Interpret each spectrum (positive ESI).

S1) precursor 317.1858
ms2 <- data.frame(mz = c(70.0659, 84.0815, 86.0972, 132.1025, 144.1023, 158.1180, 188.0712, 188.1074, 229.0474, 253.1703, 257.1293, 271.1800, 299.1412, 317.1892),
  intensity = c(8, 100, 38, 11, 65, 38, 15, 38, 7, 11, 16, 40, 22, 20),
  label = c("C4H8N+", "C5H10N+", "C5H12N+", "C6H14NO2+", "C7H14NO2+", "C8H16NO2+", "C11H10NO2+", "C12H14NO+", NA, "C17H21N2+ loss of CH2O2 + H2O", "C15H17N2O2+ loss of C3H8O", NA, NA, "C18H25N2O3+ (precursor)"))
What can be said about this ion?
Ion C18H25N2O3+, likely [M+H]+ of C18H24N2O3; structure open. Estimated probability 0.85. Elutes at 548 s.

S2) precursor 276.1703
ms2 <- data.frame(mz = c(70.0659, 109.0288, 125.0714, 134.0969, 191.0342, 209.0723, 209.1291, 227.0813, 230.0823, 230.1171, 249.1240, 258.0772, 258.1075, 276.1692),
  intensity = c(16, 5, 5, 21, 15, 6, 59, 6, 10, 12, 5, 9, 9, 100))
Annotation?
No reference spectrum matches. Tentative formulas, best first: C15H22N3O2+ (score 0.49, explains 59%). Small ions: 134.0969 C9H12N+, 125.0714 C6H9N2O+, 109.0288 C6H5O2+, 70.0659 C4H8N+. Elutes at 548 s.

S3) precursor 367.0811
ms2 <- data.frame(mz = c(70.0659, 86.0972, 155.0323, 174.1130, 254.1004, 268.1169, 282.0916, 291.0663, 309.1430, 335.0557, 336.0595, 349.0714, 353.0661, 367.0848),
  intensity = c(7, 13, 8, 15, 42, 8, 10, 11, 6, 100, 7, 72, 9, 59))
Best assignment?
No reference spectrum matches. Tentative formulas, best first: C12H19N2O9S+ (score 0.14, explains 71%). Neutral losses: H2O to 349.0714, CH4O to 335.0557. Small ions: 86.0972 C5H12N+, 70.0659 C4H8N+. Elutes at 548 s.

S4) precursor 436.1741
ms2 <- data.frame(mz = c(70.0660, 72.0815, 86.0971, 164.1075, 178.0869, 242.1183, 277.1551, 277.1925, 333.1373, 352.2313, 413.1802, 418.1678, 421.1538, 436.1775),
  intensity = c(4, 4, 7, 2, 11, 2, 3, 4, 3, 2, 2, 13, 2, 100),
  label = c("C4H8N+", "C4H10N+", "C5H12N+", "C10H14NO+", "C10H12NO2+", "C15H16NO2+", NA, NA, "C21H19NO3+•", NA, NA, "C25H24NO5+ loss of H2O", "C24H23NO6+•", "C25H26NO6+ (precursor)"))
What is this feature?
Ion formula probably C25H26NO6+. Estimated probability 0.72. Elutes at 548 s.

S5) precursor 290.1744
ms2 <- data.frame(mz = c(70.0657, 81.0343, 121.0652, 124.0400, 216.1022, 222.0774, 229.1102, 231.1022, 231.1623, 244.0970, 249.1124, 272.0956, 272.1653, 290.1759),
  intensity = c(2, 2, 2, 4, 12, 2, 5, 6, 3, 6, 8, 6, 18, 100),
  label = c("C4H8N+", "C5H5O+", "C8H9O+", "C6H6NO2+", "C13H14NO2+ loss of C4H10O", NA, "C14H15NO2+•", "C14H15O3+ loss of C3H9N", "C15H21NO+•", NA, NA, NA, "C17H22NO2+ loss of H2O", "C17H24NO3+ (precursor)"))
Identity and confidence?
Ion formula probably C17H24NO3+. Estimated probability 0.72. Elutes at 548 s.

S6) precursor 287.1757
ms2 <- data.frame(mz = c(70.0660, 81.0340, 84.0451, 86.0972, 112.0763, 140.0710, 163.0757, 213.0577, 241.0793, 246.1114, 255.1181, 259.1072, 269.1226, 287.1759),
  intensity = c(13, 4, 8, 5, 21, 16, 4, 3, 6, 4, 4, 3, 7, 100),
  label = c("C4H8N+", "C5H5O+", "C4H6NO+", "C5H12N+", "C6H10NO+", "C7H10NO2+", "C10H11O2+", NA, NA, NA, NA, NA, NA, "C17H23N2O2+ (precursor)"))
Identity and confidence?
Ion formula probably C17H23N2O2+. Estimated probability 0.72. Elutes at 548 s.

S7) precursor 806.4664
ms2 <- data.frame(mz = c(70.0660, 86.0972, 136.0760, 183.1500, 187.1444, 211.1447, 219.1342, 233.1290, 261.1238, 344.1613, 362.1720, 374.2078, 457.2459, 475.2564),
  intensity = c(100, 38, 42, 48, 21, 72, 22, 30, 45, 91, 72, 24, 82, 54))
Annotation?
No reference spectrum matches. Formula: undetermined. Small ions: 136.0760 C8H10NO+, 86.0972 C5H12N+, 70.0660 C4H8N+. Elutes at 548 s.

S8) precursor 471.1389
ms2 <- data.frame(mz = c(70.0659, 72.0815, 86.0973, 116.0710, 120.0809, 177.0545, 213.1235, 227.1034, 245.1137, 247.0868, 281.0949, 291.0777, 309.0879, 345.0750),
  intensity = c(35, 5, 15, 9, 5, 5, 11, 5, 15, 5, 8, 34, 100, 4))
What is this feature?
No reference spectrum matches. Formula: undetermined. Neutral losses: C6H10O5 to 309.0879, C6H12O6 to 291.0777. Small ions: 116.0710 C5H10NO2+, 86.0973 C5H12N+, 70.0659 C4H8N+. Elutes at 548 s.

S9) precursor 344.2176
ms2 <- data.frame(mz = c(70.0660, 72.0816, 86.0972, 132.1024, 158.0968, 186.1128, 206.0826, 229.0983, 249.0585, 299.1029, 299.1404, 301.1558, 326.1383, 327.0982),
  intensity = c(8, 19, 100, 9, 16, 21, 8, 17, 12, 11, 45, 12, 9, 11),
  label = c("C4H8N+", "C4H10N+", "C5H12N+", "C6H14NO2+", "C11H12N+", "C9H16NO3+", NA, NA, NA, NA, NA, NA, NA, NA))
Which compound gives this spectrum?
Ion formula probably C16H30N3O5+. Estimated probability 0.56. Elutes at 548 s.

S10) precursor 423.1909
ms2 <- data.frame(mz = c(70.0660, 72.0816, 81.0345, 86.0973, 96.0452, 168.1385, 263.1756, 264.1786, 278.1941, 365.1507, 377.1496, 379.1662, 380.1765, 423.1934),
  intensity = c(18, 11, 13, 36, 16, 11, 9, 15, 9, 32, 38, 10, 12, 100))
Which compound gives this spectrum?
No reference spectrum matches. Formula: undetermined. Small ions: 96.0452 C5H6NO+, 86.0973 C5H12N+, 81.0345 C5H5O+, 72.0816 C4H10N+, 70.0660 C4H8N+. Elutes at 548 s.

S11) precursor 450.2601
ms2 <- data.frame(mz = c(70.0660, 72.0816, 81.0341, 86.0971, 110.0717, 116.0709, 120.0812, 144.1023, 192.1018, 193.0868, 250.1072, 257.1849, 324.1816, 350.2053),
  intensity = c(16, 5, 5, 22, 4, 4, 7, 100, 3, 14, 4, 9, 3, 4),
  label = c("C4H8N+", "C4H10N+", "C5H5O+", "C5H12N+", NA, NA, "C8H10N+", "C7H14NO2+", NA, "C11H13O3+", NA, NA, NA, NA))
Annotation?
Ion formula probably C21H41NO7P+. The call may need more than this one scan. Estimated probability 0.59. Elutes at 549 s.

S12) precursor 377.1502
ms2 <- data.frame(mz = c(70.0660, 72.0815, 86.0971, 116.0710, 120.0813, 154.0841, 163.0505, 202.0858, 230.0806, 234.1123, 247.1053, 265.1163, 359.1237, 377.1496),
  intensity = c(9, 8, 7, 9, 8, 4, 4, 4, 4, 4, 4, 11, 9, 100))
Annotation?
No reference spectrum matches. Formula: undetermined. Small ions: 120.0813 C8H10N+, 116.0710 C5H10NO2+, 86.0971 C5H12N+, 72.0815 C4H10N+, 70.0660 C4H8N+. Elutes at 549 s.

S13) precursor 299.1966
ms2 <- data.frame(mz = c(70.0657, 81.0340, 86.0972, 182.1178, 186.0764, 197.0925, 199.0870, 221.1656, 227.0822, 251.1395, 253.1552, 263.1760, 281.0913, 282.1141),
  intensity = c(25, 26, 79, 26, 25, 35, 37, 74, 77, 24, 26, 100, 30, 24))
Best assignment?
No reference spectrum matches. Formula: undetermined. Neutral losses: 2 H2O to 263.1760, C2H6O to 253.1552. Small ions: 86.0972 C5H12N+, 81.0340 C5H5O+, 70.0657 C4H8N+. Elutes at 549 s.

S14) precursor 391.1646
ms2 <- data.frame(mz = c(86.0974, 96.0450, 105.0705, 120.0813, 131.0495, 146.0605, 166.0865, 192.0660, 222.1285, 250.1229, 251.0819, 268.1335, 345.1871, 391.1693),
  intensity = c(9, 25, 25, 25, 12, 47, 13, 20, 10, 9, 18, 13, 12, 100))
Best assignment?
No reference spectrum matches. Tentative formulas, best first: C23H23N2O4+ (score 0.52, explains 88%); C15H27N4O6S+ (score 0.10, explains 92%). The first would be C23H22N2O4 as [M+H]+. If C23H23N2O4+: fragments: 268.1335 C17H18NO2+, 251.0819 C15H11N2O2+, 250.1229 C17H16NO+, 222.1285 C16H16N+, 192.0660 C10H10NO3+, 166.0865 C9H12NO2+, 146.0605 C9H8NO+, 131.0495 C9H7O+, 120.0813 C8H10N+, 105.0705 C8H9+, 96.0450 C5H6NO+, 86.0974 C5H12N+. Elutes at 549 s.

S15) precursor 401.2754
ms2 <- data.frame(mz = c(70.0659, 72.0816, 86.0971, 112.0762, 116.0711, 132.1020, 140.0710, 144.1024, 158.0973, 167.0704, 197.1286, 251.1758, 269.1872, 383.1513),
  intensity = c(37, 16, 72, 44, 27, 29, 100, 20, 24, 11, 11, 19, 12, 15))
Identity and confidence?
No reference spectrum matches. Tentative formulas, best first: C19H37N4O5+ (score 0.39, explains 92%). Small ions: 158.0973 C11H12N+, 144.1024 C7H14NO2+, 140.0710 C7H10NO2+, 116.0711 C5H10NO2+, 112.0762 C6H10NO+, 86.0971 C5H12N+, 72.0816 C4H10N+, 70.0659 C4H8N+. Elutes at 549 s.

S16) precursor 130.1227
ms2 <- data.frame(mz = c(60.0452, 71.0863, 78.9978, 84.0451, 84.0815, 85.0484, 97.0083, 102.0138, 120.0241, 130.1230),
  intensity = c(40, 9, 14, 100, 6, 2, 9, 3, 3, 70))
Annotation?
Ion C7H16NO+, likely [M+H]+ of C7H15NO; structure open. Elutes at 549 s.

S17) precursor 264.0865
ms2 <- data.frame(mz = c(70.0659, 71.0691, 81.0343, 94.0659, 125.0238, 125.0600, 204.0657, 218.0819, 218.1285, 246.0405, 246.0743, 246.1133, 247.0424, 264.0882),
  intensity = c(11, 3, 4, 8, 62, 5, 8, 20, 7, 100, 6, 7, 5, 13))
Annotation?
Ion C13H14NO5+, likely [M+H]+ of C13H13NO5; structure open. Elutes at 549 s.

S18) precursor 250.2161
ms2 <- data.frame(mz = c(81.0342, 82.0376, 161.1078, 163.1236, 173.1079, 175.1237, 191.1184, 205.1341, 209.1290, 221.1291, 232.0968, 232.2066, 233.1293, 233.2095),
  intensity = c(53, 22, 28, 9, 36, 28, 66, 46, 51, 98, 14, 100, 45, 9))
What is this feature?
Ion formula probably C16H28NO+. Some main peaks are unassigned, so the spectrum may be mixed. Elutes at 549 s.

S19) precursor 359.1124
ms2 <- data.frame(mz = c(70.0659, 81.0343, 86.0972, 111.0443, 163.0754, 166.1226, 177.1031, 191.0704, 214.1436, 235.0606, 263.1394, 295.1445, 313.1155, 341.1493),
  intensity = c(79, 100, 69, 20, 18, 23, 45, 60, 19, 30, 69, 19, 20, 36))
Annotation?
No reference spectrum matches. Formula: undetermined. Small ions: 111.0443 C6H7O2+, 86.0972 C5H12N+, 81.0343 C5H5O+, 70.0659 C4H8N+. Elutes at 549 s.

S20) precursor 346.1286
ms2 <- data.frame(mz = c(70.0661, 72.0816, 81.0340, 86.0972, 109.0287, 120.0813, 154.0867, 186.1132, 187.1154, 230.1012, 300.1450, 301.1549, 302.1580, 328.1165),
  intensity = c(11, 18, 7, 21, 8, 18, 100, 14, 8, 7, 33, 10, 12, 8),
  label = c("C4H8N+", "C4H10N+", "C5H5O+", "C5H12N+", "C6H5O2+", "C8H10N+", "C8H12NO2+", NA, NA, NA, NA, NA, NA, NA))
Identity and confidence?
Ion C18H20NO6+, likely [M+H]+ of C18H19NO6; structure open. Estimated probability 0.85. Elutes at 549 s.

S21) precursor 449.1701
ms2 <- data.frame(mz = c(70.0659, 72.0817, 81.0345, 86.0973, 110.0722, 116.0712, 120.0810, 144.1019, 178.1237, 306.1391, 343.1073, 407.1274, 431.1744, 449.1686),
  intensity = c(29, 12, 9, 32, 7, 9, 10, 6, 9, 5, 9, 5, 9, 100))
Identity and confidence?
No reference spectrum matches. Formula: undetermined. Small ions: 120.0810 C8H10N+, 116.0712 C5H10NO2+, 86.0973 C5H12N+, 81.0345 C5H5O+, 72.0817 C4H10N+, 70.0659 C4H8N+. Elutes at 549 s.

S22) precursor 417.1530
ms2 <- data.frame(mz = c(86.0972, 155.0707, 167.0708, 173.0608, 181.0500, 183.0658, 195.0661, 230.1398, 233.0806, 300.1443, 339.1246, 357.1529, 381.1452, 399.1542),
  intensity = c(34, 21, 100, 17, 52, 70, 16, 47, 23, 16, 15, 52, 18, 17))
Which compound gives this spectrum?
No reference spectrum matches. Formula: undetermined. Small ions: 155.0707 C8H11O3+, 86.0972 C5H12N+. Elutes at 549 s.

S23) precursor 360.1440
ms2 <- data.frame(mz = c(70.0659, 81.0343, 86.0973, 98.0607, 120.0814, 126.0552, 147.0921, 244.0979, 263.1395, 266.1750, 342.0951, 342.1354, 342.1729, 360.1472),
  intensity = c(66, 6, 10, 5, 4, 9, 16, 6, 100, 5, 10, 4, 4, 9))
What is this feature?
Ion formula probably C19H22NO6+. The call may need more than this one scan. Elutes at 550 s.

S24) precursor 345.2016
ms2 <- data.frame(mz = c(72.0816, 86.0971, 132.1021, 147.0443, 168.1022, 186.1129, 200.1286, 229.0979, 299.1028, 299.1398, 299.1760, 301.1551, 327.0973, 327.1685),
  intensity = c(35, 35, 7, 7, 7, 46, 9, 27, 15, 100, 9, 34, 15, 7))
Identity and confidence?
The ion is C16H29N2O6+. This scan alone may not settle the call. Elutes at 550 s.

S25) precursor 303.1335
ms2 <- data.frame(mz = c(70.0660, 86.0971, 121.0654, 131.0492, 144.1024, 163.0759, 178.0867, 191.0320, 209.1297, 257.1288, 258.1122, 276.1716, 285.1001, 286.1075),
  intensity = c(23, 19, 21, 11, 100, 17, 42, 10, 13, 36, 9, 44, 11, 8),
  label = c("C4H8N+", "C5H12N+", "C8H9O+", "C9H7O+", "C7H14NO2+", "C10H11O2+", "C10H12NO2+", NA, NA, "C15H17N2O2+ loss of CH2O2", NA, NA, "C16H15NO4+•", NA))
Annotation?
Ion C16H19N2O4+, likely [M+H]+ of C16H18N2O4; structure open. Estimated probability 0.84. Elutes at 550 s.

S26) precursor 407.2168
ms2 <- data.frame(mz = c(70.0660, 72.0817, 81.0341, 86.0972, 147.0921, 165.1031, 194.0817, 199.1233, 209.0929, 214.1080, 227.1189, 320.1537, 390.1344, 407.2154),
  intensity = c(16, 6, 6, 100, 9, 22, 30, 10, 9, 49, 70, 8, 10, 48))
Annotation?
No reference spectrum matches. Tentative formulas, best first: C21H31N2O6+ (score 0.43, explains 87%). Small ions: 165.1031 C9H13N2O+, 147.0921 C9H11N2+, 86.0972 C5H12N+, 81.0341 C5H5O+, 72.0817 C4H10N+, 70.0660 C4H8N+. Elutes at 550 s.

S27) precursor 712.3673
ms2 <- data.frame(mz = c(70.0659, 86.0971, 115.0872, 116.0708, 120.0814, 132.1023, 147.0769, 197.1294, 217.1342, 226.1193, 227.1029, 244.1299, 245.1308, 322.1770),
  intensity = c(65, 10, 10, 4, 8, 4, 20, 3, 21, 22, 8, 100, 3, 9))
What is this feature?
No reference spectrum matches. Formula: undetermined. Small ions: 147.0769 C5H11N2O3+, 120.0814 C8H10N+, 115.0872 C5H11N2O+, 86.0971 C5H12N+, 70.0659 C4H8N+. Elutes at 550 s.

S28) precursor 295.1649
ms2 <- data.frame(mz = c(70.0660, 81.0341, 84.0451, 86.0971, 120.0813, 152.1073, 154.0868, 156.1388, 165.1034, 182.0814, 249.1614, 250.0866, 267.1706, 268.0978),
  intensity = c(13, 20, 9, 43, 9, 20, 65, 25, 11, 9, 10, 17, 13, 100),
  label = c("C4H8N+", "C5H5O+", "C4H6NO+", "C5H12N+", "C8H10N+", "C9H14NO+", "C8H12NO2+", "C9H18NO+", "C9H13N2O+", "C9H12NO3+", "C14H21N2O2+ loss of CH2O2", NA, "C14H23N2O3+ loss of CO", NA))
Which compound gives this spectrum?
Ion C15H23N2O4+, likely [M+H]+ of C15H22N2O4; structure open. Estimated probability 0.79. Elutes at 550 s.

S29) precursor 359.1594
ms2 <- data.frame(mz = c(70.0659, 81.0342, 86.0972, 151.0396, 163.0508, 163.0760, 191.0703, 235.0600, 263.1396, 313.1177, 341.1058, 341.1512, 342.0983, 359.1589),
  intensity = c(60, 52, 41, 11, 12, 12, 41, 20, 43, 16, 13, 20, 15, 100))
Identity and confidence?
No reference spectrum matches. Tentative formulas, best first: C19H23N2O5+ (score 0.76, explains 71%). The first would be C19H22N2O5 as [M+H]+. If C19H23N2O5+: assigned ions: 341.1512 C19H21N2O4+, 263.1396 C14H19N2O3+, 191.0703 C11H11O3+, 163.0760 C10H11O2+, 163.0508 C8H7N2O2+, 151.0396 C8H7O3+, 86.0972 C5H12N+, 81.0342 C5H5O+, 70.0659 C4H8N+. Neutral losses: H2O to 341.1512. Elutes at 550 s.

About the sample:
Source given for the study: cereal vinegar sediment (food)
Mass spectrometer: Q Exactive HF-X
Extract: 80% methanol
Material: cereal vinegar sediment
Method: positive mode, HSS T3, Q Exactive HF-X
Dataset: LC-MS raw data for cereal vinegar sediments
